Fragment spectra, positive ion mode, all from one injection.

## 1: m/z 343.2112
major, >25%: m/z 205.1226, 251.1276, 233.1176, 249.1485 [C15H21O3+ loss of C3H10O3], 267.1597 [C15H23O4+ loss of C3H8O2], 165.0914 [C10H13O2+ loss of C8H18O4], 203.1435, 187.1122 [C13H15O+ loss of C5H16O5], 107.0862 [C8H11+], 307.1919 [C18H27O4+ loss of 2 H2O], 221.1540 [C14H21O2+ loss of C4H10O4], 205.0868
moderate, 5-25%: m/z 83.0863 [C6H11+], 261.1866 [C17H25O2+ loss of CH6O4]
Interpretation: Ion formula probably C18H31O6+. Confidence 0.81. tR 3.8 min.

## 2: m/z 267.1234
major, >25%: m/z 203.1434, 249.1493, 161.0963 [C11H13O+ loss of C3H6O4], 165.0913 [C10H13O2+ loss of C4H6O3], 231.1381, 221.1537, 133.1015 [C10H13+ loss of C4H6O5], 207.1013, 189.0914 [C12H13O2+ loss of C2H6O3], 121.1016 [C9H13+ loss of C5H6O5], 119.0859 [C9H11+ loss of C5H8O5], 267.1235 [C14H19O5+ (precursor)], 147.0807 [C10H11O+ loss of C4H8O4], 175.1482
Interpretation: Ion formula probably C14H19O5+. Confidence 0.79. tR 3.8 min.

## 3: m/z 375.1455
major, >25%: m/z 375.1438 [C20H23O7+ (precursor)], 357.1334 [C20H21O6+ loss of H2O], 357.1730
moderate, 5-25%: m/z 311.1651, 311.1282 [C19H19O4+ loss of CH2O2 + H2O], 161.0962 [C11H13O+], 269.1176 [C17H17O3+ loss of C3H6O4], 329.1397 [C19H21O5+ loss of CH2O2], 109.0654 [C7H9O+], 145.1019 [C11H13+], 135.0808 [C9H11O+], 315.1242 [C18H19O5+ loss of C2H4O2], 227.1074 [C15H15O2+ loss of C5H8O5], 339.1596
Interpretation: Ion formula probably C20H23O7+. A better scan would help confirm this. Confidence 0.78. tR 3.8 min.

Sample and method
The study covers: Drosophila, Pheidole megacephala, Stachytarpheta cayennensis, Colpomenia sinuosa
Mass spectrometer: Q Exactive
Preparation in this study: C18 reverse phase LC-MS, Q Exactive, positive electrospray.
Run details: material: seawater dissolved organic matter; extract: methanol (100%); latitude and longitude as deposited: 21.63 N, 158.05 W; method: C18 reverse phase, positive mode, Q Exactive
Dataset: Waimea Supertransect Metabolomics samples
